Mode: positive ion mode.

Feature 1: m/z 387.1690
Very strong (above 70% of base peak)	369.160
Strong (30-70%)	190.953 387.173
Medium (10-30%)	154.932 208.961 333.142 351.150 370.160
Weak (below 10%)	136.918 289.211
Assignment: Neutral losses: H2O to 369.160, 2 H2O to 351.150. Retention time: 6.2 min.

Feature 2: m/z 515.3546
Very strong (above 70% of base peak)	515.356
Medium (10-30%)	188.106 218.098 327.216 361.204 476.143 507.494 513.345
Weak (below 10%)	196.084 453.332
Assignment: Composition C26H52NaO8+; not identified further. This ion alone may not settle the call. Retention time: 7.0 min.

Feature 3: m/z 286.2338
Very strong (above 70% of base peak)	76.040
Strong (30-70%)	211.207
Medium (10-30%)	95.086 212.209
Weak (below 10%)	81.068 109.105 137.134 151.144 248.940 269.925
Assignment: [M+H]+ of C16H31NO3; a weak lead is Gly-C14:0, CCCCCCCCCCCCCC(=O)NCC(=O)O or something close to it. Retention time: 6.1 min.
Ranked candidates for C16H31NO3 [M+H]+: Gly-C14:0, CCCCCCCCCCCCCC(=O)NCC(=O)O (0.23); none of these (0.77)
Assigned peaks: 76.040: C2H6NO2+; 81.068: C6H9+; 95.086: C7H11+ loss of C9H21NO3; 137.134: C10H17+ loss of C6H15NO3; 211.207: C14H27O+ loss of C2H5NO2

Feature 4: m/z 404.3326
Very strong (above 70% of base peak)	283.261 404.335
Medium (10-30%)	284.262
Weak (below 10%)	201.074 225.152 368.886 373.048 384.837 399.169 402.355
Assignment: C22H46NO5+; most likely C22H42O5 as [M+NH4]+. No structure assigned. This scan alone may not settle the call. Retention time: 6.1 min.
Ranked candidates for C22H42O5 [M+NH4]+: 2-(2-acetyloxyethoxy)ethyl hexadecanoate, CCCCCCCCCCCCCCCC(=O)OCCOCCOC(C)=O (0.36); 2-(3-methoxy-3-oxopropoxy)ethyl hexadecanoate, CCCCCCCCCCCCCCCC(=O)OCCOCCC(=O)OC (0.05); none of these (0.59)
Assigned peaks: 283.261: C18H35O2+ loss of C4H11NO3; 404.335: C22H46NO5+ precursor

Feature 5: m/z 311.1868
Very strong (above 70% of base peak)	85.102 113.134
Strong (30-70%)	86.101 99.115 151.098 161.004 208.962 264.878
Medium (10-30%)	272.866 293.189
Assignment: Ion formula probably C14H31O5S+. This ion alone may not settle the call. Retention time: 5.8 min.

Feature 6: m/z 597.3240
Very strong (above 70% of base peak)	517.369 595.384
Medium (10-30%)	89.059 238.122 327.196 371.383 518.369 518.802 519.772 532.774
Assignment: Ion formula probably C26H54NaO11S+. This scan alone may not settle the call. Retention time: 6.4 min.

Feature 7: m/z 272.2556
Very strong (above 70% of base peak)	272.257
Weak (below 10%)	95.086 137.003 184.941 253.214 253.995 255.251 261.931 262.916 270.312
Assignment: Ion formula probably C16H34NO2+. This scan alone may not settle the call. Retention time: 6.1 min.

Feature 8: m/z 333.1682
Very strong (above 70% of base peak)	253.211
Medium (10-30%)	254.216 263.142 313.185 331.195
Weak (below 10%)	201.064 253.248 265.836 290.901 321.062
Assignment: Ion formula probably C14H30NaO5S+. This scan alone may not settle the call. Much of the strong signal is not assigned to this ion. Retention time: 5.8 min.

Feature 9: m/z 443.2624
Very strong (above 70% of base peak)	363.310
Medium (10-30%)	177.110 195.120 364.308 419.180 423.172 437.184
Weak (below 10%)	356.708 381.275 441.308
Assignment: C20H43O8S+; most likely C20H42O8S as [M+H]+. No structure assigned. This scan alone may not settle the call. Retention time: 6.2 min.
Ranked candidates for C20H42O8S [M+H]+: CCCCCCCCCCCCOCCOCCOCCOCCOS(=O)(=O)O (0.46); none of these (0.54)
Assigned peaks: 177.110: C8H17O4+; 195.120: C12H19S+; 363.310: C20H43O5+ loss of SO3

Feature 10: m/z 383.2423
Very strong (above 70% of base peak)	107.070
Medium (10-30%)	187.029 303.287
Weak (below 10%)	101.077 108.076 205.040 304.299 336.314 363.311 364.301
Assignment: Ion formula probably C18H39O6S+. This ion alone may not settle the call. Retention time: 6.9 min.
Assigned peaks: 107.070: C4H11O3+; 187.029: C4H11O6S+ loss of C14H28; 303.287: C18H39O3+ loss of SO3

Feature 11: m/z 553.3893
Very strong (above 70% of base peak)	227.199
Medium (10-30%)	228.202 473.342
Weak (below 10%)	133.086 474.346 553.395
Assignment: Ion formula probably C28H57O10+. This ion alone may not settle the call. Retention time: 6.3 min.
Assigned peaks: 227.199: C14H27O2+; 473.342: C26H49O7+ loss of C2H8O3; 553.395: C28H57O10+ precursor

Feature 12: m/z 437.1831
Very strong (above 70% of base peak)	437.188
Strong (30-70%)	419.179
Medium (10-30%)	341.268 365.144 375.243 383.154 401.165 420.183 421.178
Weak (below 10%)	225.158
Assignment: Neutral losses: 2 H2O to 401.165, 3 H2O to 383.154. Retention time: 6.1 min.

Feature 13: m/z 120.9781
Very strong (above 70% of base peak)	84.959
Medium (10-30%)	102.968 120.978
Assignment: Reads as inorganic or metal-containing ion. This scan alone may not settle the call. Retention time: 6.4 min.

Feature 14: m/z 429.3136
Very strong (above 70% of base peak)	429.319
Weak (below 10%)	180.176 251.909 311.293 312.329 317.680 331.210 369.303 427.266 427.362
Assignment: Ion formula probably C22H46NaO6+. This ion alone may not settle the call. Retention time: 6.7 min.

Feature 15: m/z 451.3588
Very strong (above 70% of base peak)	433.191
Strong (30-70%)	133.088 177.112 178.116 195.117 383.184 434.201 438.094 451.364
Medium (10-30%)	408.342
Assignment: Ion formula probably C24H51O7+. This scan alone may not settle the call. Much of the strong signal is not assigned to this ion. Retention time: 6.7 min.

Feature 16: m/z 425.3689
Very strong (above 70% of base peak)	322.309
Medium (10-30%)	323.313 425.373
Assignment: [M+H]+ of C25H48N2O3; a weak lead is CCCCCCCCC=CCCCCCCCC(=O)NCCC[N+](C)(C)CC(=O)[O-] or something close to it. Retention time: 6.0 min.
Ranked candidates for C25H48N2O3 [M+H]+: CCCCCCCCC=CCCCCCCCC(=O)NCCC[N+](C)(C)CC(=O)[O-] (0.69); none of these (0.31)
Assigned peaks: 322.309: C21H40NO+ loss of C4H9NO2; 425.373: C25H49N2O3+ precursor

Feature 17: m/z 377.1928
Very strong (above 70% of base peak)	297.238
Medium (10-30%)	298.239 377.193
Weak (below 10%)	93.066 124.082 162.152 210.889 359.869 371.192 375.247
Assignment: Ion formula probably C16H34NaO6S+. This scan alone may not settle the call. Retention time: 6.0 min.
Ranked candidates for C16H34O6S [M+Na]+: 2-(2-dodecoxyethoxy)ethyl hydrogen sulfate, CCCCCCCCCCCCOCCOCCOS(=O)(=O)O (0.28); none of these (0.72)
Assigned peaks: 297.238: C16H34NaO3+ loss of SO3; 377.193: C16H34NaO6S+ precursor

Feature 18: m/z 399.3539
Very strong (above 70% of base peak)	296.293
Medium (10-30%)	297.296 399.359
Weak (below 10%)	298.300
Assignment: Likely pendecamaine, CCCCCCCCCCCCCCCC(=O)NCCC[N+](C)(C)CC(=O)[O-] or a close isomer (C23H46N2O3, [M+H]+). Likely class: Carboxylic acids and derivatives. Retention time: 5.8 min.
Ranked candidates for C23H46N2O3 [M+H]+: pendecamaine, CCCCCCCCCCCCCCCC(=O)NCCC[N+](C)(C)CC(=O)[O-] (0.80); none of these (0.20)
Assigned peaks: 296.293: C19H38NO+ loss of C4H9NO2; 399.359: C23H47N2O3+ precursor

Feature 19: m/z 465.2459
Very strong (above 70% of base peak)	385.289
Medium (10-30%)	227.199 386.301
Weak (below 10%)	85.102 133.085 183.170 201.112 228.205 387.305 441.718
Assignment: C20H42NaO8S+; most likely C20H42O8S as [M+Na]+. No structure assigned. Retention time: 6.2 min.
Ranked candidates for C20H42O8S [M+Na]+: CCCCCCCCCCCCOCCOCCOCCOCCOS(=O)(=O)O (0.23); none of these (0.77)
Assigned peaks: 85.102: C6H13+; 133.085: C6H13O3+; 227.199: C14H27O2+; 385.289: C20H42NaO5+ loss of SO3

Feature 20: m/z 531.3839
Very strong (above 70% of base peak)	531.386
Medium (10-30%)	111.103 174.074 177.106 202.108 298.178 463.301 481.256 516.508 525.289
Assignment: Ion formula probably C27H56NaO8+. This ion alone may not settle the call. Much of the strong signal is not assigned to this ion. Retention time: 6.9 min.

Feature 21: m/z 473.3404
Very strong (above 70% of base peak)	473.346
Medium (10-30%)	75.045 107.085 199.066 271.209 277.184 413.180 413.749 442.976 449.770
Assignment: Ion formula probably C24H50NaO7+. This ion alone may not settle the call. Much of the strong signal is not assigned to this ion. Retention time: 6.7 min.

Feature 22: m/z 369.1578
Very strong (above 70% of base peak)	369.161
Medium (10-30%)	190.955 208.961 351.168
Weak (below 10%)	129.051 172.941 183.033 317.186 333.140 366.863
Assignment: Neutral losses: 2 H2O to 333.140. Retention time: 6.2 min.

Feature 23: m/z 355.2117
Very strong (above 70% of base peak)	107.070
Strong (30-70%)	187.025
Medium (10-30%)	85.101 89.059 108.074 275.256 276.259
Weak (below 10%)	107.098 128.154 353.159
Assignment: Likely 2-(2-dodecoxyethoxy)ethyl hydrogen sulfate, CCCCCCCCCCCCOCCOCCOS(=O)(=O)O or a close isomer (C16H34O6S, [M+H]+). Likely class: Organic sulfuric acids and derivatives. Retention time: 6.0 min.
Ranked candidates for C16H34O6S [M+H]+: 2-(2-dodecoxyethoxy)ethyl hydrogen sulfate, CCCCCCCCCCCCOCCOCCOS(=O)(=O)O (0.72); none of these (0.28)
Assigned peaks: 85.101: C6H13+; 89.059: C4H9O2+; 107.070: C4H11O3+; 275.256: C16H35O3+ loss of SO3

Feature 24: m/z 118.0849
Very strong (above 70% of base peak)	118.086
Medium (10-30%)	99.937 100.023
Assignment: Ion formula probably C5H12NO2+. This scan alone may not settle the call. Retention time: 5.9 min.

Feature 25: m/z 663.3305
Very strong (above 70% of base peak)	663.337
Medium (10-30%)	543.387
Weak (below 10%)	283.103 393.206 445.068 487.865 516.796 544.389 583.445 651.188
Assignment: No annotation. Retention time: 6.4 min.

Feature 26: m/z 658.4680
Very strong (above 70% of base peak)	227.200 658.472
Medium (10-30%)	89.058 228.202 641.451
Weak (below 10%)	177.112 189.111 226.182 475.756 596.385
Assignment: [M+NH4]+ of C32H64O12; a weak lead is CCCCCCCCCCCC(=O)OCCOCCOCCOCCOCCOCCOCCOCCOCCOCCO or something close to it. This scan alone may not settle the call. Retention time: 6.3 min.
Ranked candidates for C32H64O12 [M+NH4]+: CCCCCCCCCCCC(=O)OCCOCCOCCOCCOCCOCCOCCOCCOCCOCCO (0.56); none of these (0.44)
Assigned peaks: 89.058: C4H9O2+; 177.112: C8H17O4+; 189.111: C9H17O4+; 226.182: C13H24NO2+; 227.200: C14H27O2+; 641.451: C32H65O12+ loss of NH3; 658.472: C32H68NO12+ precursor

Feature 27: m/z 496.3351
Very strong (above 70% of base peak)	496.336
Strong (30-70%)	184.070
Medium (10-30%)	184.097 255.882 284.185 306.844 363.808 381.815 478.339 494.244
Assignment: Ion formula probably C24H51NO7P+. This scan alone may not settle the call. Retention time: 5.9 min.

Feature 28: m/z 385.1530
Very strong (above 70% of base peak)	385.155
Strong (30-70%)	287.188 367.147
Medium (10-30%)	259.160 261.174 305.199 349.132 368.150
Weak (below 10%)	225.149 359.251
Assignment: Neutral losses: 2 H2O to 349.132, SO3 to 305.199. Retention time: 5.8 min.

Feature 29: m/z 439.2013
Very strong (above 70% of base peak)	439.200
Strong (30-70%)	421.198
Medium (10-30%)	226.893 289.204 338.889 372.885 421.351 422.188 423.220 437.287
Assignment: No confident match or formula. Retention time: 6.9 min.

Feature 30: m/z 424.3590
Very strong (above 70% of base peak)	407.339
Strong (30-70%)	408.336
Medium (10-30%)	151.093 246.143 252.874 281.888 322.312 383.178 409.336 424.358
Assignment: Ion formula probably C22H50NO6+. Likely class: Organooxygen compounds. This scan alone may not settle the call. Retention time: 6.7 min.
Assigned peaks: 322.312: C21H40NO+ loss of CH10O5; 407.339: C22H47O6+ loss of NH3; 408.336: C21H46NO6+ loss of CH4

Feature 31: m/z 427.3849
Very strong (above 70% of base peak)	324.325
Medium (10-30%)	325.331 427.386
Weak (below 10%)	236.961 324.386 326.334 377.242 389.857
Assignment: [M+H]+ of C25H50N2O3; a weak lead is carboxymethyl-dimethyl-[3-(octadecanoylamino)propyl]azanium, CCCCCCCCCCCCCCCCCC(=O)NCCC[N+](C)(C)CC(=O)[O-] or something close to it. This scan alone may not settle the call. Retention time: 6.5 min.
Ranked candidates for C25H50N2O3 [M+H]+: carboxymethyl-dimethyl-[3-(octadecanoylamino)propyl]azanium, CCCCCCCCCCCCCCCCCC(=O)NCCC[N+](C)(C)CC(=O)[O-] (0.54); CC(C)CCCCCCCCCCCCCCC(=O)NCCC[N+](C)(C)CC(=O)[O-] (0.04); none of these (0.42)
Assigned peaks: 324.325: C21H42NO+ loss of C4H9NO2; 427.386: C25H51N2O3+ precursor

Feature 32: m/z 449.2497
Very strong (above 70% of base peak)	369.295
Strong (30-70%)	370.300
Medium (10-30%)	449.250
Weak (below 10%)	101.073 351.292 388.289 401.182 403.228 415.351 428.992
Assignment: [M+Na]+ of C20H42O7S; a weak lead is 2-[2-(2-tetradecoxyethoxy)ethoxy]ethyl hydrogen sulfate, CCCCCCCCCCCCCCOCCOCCOCCOS(=O)(=O)O or something close to it. This scan alone may not settle the call. Retention time: 7.0 min.
Ranked candidates for C20H42O7S [M+Na]+: 2-[2-(2-tetradecoxyethoxy)ethoxy]ethyl hydrogen sulfate, CCCCCCCCCCCCCCOCCOCCOCCOS(=O)(=O)O (0.68); none of these (0.32)
Assigned peaks: 369.295: C20H42NaO4+ loss of SO3; 449.250: C20H42NaO7S+ precursor

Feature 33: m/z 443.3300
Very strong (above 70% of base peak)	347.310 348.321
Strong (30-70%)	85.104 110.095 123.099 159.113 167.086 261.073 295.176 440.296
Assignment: Ion formula probably C23H48NaO6+. This ion alone may not settle the call. Retention time: 7.0 min.

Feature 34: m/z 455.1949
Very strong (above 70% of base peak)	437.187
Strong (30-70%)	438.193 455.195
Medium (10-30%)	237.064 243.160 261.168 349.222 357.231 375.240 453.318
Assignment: Neutral losses: H2O to 437.187, SO3 to 375.240. Retention time: 6.1 min.

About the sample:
Organism or sample type: Homo sapiens
Mass spectrometer: maXis
Study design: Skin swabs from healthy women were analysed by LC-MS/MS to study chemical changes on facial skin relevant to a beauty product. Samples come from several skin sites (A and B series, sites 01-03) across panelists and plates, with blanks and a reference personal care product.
Clinical group: healthy
Extract: ethanol-water 1:1
Method: C18 reverse phase, ESI positive, maXis
Material: facial skin swab
Project: Shiseido skin samples
Repository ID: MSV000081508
